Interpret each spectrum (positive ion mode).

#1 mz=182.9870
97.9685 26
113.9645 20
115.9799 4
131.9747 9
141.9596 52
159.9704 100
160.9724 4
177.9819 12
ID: Likely inorganic or metal-containing ion. Estimated probability 0.80. RT 14.9 min.

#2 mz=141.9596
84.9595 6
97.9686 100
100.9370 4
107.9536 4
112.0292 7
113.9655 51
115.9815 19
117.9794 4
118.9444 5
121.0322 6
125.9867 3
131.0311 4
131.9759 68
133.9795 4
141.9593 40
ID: Likely inorganic or metal-containing ion. Estimated probability 0.80. RT 14.9 min.

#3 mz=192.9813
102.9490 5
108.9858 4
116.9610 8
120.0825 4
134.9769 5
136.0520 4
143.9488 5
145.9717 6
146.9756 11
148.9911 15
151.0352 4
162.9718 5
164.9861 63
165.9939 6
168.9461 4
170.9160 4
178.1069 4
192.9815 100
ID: Neutral losses: CO to 164.9861, CO2 to 148.9911, CH2O2 to 146.9756. Tentative composition C5H5O6S+. Estimated probability 0.57. RT 14.9 min.

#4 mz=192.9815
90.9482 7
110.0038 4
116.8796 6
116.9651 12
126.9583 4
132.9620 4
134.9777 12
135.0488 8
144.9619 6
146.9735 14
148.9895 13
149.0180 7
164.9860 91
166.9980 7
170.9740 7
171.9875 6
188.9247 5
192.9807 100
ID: Neutral losses: CO to 164.9860. Tentative composition C5H5O6S+. This scan alone may not settle the call. Estimated probability 0.81. RT 14.9 min.

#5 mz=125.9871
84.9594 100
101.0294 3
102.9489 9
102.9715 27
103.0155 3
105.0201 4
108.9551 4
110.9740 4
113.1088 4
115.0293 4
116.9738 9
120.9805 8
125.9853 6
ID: Likely inorganic or metal-containing ion. Estimated probability 0.80. RT 14.9 min.

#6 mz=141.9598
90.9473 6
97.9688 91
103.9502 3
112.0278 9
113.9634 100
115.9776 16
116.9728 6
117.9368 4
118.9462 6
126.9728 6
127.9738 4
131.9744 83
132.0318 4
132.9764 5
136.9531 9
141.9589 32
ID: Likely inorganic or metal-containing ion. Estimated probability 0.80. RT 14.9 min.

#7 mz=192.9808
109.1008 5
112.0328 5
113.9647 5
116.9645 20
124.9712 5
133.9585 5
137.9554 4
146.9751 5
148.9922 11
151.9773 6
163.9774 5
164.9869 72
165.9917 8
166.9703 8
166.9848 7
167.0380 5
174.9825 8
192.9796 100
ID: Neutral losses: CO to 164.9869. Tentative composition C5H5O6S+. This scan alone may not settle the call. Estimated probability 0.81. RT 14.9 min.

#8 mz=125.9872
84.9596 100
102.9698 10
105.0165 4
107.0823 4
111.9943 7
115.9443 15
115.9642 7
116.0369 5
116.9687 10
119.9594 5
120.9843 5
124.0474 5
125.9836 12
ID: Probably not a sample metabolite as such: calcium adduct ion, CaC3H4NO2+. Estimated probability 0.65. RT 15.0 min.

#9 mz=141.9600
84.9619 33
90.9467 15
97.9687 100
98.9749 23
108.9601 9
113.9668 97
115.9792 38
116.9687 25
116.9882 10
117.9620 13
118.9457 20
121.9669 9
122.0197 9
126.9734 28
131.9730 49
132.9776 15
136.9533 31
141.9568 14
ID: Likely inorganic or metal-containing ion. Estimated probability 0.80. RT 15.0 min.

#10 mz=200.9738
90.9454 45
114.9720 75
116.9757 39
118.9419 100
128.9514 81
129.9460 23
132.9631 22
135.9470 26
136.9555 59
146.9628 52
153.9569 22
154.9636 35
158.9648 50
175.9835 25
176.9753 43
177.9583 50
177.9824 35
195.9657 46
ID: Likely inorganic or metal-containing ion. This scan alone may not settle the call. Estimated probability 0.78. RT 15.0 min.

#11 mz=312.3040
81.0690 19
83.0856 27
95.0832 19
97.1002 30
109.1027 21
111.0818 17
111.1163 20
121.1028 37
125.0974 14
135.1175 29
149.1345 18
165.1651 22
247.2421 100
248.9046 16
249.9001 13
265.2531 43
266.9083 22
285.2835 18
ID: Small ions: 165.1651 C12H21+, 111.1163 C8H15+, 111.0818 C7H11O+, 109.1027 C8H13+, 83.0856 C6H11+. Tentative formulas, best first: C18H38N3O+ (69% of fragment height). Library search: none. RT 15.0 min.

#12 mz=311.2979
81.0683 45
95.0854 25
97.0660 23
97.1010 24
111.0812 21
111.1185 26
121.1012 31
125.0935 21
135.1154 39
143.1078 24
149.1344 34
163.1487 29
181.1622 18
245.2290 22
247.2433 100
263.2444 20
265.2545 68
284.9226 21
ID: Neutral losses: C2H6O to 265.2545. Likely formula C20H38O2 ([M+H]+, ion C20H39O2+). Likely class: Fatty Acyls. Estimated probability 0.75. RT 15.0 min.

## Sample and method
Sample origin: Mus musculus
MS platform: maXis
Extract: ethanol-water (9:1)
Genotype: Cd8a knockout
Material: feces
Time: 11 months
Antibiotics: none
Treatment: high-fat diet
Health: obese, CD8KO
Method: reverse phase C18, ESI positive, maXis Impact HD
Strain: C57Bl/6
Study: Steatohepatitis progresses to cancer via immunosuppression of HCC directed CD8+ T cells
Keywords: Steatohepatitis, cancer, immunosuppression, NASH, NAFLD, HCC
